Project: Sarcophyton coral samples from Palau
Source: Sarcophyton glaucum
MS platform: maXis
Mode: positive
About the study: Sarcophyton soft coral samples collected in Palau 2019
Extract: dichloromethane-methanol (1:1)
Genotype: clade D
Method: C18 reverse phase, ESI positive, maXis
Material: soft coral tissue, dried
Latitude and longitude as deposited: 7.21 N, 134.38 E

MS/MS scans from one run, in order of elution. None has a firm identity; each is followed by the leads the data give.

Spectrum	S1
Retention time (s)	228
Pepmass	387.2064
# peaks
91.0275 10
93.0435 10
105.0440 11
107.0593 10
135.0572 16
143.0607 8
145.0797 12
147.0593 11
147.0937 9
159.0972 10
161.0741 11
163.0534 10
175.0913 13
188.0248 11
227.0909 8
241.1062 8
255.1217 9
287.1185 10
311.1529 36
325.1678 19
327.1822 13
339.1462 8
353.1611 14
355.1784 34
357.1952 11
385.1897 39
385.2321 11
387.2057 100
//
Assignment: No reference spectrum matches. No formula scored well. Losses from the precursor: CH2O to 357.1952, CH4O to 355.1784.

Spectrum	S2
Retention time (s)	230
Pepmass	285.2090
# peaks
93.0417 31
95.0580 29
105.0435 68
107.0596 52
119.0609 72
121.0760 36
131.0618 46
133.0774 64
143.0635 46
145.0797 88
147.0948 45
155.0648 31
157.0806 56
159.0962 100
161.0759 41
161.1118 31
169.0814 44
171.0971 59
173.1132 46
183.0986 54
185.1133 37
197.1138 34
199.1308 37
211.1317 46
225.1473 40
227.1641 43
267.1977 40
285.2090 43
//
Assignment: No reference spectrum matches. No formula scored well. Losses from the precursor: H2O to 267.1977. Low-mass fragments fit 119.0609 C7H7N2+.

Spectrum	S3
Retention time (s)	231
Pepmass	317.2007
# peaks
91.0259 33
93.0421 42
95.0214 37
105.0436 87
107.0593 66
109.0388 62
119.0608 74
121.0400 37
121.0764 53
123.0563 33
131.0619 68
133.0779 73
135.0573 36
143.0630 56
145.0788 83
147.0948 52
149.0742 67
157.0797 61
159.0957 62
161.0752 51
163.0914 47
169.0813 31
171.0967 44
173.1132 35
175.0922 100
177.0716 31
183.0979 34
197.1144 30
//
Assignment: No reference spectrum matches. No formula scored well. Low-mass fragments fit 119.0608 C7H7N2+.

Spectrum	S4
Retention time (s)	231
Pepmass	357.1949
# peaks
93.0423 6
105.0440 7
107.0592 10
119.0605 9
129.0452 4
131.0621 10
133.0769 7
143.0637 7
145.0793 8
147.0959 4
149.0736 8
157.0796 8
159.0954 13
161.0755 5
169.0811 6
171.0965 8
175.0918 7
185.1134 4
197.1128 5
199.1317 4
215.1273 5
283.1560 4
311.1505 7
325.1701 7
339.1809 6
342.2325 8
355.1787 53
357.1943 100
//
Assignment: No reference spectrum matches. No formula scored well. Low-mass fragments fit 129.0452 C8H5N2+, 119.0605 C7H7N2+.

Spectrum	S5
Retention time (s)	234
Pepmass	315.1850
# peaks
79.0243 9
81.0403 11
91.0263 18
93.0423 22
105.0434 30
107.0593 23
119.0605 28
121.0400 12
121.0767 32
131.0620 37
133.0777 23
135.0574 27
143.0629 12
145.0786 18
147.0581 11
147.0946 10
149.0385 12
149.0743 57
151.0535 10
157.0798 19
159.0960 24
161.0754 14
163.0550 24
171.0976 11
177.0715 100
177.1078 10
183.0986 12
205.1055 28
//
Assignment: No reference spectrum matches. No formula scored well. Low-mass fragments fit 119.0605 C7H7N2+.

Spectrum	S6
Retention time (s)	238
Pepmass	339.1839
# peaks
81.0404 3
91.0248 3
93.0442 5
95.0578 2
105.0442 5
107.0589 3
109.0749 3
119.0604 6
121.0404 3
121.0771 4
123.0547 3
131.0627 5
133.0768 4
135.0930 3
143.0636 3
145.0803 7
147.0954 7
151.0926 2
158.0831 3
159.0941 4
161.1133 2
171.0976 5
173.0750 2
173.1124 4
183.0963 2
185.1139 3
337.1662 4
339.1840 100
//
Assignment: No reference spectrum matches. No formula scored well. Low-mass fragments fit 119.0604 C7H7N2+, 105.0442 C6H5N2+, 93.0442 C5H5N2+.

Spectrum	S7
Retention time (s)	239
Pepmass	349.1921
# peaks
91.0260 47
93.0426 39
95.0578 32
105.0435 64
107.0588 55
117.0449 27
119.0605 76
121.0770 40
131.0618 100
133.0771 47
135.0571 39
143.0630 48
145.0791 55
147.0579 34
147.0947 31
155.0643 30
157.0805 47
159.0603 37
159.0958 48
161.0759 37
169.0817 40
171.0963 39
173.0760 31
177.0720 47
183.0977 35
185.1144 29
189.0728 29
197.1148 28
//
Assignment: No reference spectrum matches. No formula scored well. Low-mass fragments fit 119.0605 C7H7N2+, 117.0449 C7H5N2+.

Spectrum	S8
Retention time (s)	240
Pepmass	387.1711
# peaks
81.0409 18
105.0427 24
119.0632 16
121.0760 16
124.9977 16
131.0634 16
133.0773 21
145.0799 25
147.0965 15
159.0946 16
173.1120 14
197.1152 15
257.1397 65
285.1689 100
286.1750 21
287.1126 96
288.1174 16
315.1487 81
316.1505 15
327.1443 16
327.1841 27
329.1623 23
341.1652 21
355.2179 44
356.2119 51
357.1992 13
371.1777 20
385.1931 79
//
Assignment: Reads as calcium adduct ion (CaC18H30NO4Na+).

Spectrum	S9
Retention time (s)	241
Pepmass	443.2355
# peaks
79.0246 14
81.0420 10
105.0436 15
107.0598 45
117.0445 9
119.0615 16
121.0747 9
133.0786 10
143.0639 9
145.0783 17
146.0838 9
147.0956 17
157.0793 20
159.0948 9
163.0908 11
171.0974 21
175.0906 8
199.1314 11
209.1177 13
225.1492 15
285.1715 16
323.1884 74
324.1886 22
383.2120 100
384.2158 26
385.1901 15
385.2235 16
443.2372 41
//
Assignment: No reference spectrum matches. No formula scored well. Low-mass fragments fit 117.0445 C7H5N2+, 107.0598 C6H7N2+.

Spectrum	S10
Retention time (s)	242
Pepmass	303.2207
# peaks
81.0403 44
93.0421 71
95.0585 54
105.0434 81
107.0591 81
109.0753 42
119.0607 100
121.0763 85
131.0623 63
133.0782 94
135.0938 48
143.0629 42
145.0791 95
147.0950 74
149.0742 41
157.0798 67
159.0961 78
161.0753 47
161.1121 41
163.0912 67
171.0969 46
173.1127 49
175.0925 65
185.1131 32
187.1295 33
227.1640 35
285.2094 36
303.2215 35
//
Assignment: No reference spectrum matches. No formula scored well. Losses from the precursor: H2O to 285.2094.

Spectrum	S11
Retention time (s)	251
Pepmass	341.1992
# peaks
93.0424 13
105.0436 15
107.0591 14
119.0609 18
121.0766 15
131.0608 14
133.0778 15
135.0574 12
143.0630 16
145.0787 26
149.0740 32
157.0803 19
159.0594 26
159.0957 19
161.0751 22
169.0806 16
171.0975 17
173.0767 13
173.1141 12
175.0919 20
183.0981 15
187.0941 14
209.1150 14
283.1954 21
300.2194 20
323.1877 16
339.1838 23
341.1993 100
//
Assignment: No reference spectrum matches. No formula scored well. Losses from the precursor: H2O to 323.1877. Low-mass fragments fit 119.0609 C7H7N2+.

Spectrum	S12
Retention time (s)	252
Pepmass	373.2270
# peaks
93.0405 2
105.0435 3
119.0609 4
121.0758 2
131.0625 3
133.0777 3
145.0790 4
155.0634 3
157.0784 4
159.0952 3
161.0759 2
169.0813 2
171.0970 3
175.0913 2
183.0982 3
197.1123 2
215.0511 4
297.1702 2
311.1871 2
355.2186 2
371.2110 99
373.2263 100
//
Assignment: Ion formula probably C25H29N2O+. A better scan would help confirm this.

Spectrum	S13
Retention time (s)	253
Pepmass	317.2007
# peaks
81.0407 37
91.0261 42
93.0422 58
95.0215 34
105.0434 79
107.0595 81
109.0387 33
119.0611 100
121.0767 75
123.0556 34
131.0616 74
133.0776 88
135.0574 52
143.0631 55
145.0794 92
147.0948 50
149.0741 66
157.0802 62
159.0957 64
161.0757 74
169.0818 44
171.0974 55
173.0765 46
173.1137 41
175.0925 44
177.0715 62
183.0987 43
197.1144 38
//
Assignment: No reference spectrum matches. No formula scored well.

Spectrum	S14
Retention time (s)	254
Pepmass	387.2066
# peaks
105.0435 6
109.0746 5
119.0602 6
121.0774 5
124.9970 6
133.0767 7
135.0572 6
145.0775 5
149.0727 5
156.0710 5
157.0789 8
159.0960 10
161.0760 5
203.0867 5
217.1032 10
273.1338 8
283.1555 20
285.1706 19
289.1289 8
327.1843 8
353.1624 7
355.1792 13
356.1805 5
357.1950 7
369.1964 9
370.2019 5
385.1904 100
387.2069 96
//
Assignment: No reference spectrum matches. Ranked ion formulas (unconfirmed): C17H31N4O4S+, score 0.18. Losses from the precursor: CH4O to 355.1792. Low-mass fragments fit 119.0602 C7H7N2+.

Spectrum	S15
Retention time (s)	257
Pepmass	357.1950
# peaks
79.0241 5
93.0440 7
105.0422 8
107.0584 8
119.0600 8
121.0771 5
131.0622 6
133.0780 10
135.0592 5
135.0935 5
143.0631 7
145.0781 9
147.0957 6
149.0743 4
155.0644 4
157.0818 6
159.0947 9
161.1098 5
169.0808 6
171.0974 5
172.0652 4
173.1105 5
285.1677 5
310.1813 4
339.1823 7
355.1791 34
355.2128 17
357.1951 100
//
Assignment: Reads as iron adduct ion (FeC15H36NO3Na+). A better scan would help confirm this.

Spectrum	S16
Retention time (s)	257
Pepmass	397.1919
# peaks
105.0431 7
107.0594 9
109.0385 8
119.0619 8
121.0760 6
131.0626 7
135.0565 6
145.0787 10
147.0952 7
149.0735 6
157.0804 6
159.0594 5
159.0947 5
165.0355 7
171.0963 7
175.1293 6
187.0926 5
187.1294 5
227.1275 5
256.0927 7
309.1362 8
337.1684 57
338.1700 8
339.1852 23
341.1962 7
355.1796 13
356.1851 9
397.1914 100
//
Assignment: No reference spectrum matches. Ranked ion formulas (unconfirmed): C17H35O6P2+, score 0.10. Losses from the precursor: C2H2O to 355.1796.

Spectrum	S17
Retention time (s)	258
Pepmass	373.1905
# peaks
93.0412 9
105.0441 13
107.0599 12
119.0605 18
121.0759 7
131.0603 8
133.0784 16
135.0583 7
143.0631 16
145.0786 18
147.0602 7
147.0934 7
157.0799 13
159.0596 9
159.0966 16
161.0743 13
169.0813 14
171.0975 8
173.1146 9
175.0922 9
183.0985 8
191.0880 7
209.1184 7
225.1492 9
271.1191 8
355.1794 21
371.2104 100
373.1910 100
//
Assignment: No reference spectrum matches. No formula scored well. Losses from the precursor: H2O to 355.1794. Low-mass fragments fit 119.0605 C7H7N2+, 107.0599 C6H7N2+, 105.0441 C6H5N2+.

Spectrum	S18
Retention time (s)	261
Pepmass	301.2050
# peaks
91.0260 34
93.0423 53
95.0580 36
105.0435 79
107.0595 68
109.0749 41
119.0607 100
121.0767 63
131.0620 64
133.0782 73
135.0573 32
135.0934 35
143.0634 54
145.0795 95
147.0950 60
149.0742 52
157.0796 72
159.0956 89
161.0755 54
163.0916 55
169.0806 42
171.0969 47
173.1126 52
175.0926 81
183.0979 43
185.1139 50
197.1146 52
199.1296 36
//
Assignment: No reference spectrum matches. No formula scored well.

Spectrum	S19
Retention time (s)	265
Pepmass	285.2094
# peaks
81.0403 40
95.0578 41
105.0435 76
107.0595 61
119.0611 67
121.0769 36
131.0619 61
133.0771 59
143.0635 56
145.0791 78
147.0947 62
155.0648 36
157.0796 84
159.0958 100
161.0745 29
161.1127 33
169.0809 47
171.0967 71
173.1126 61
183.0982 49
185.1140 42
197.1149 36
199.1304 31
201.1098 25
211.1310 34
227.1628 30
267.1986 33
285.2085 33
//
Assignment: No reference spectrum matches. No formula scored well. Losses from the precursor: H2O to 267.1986.
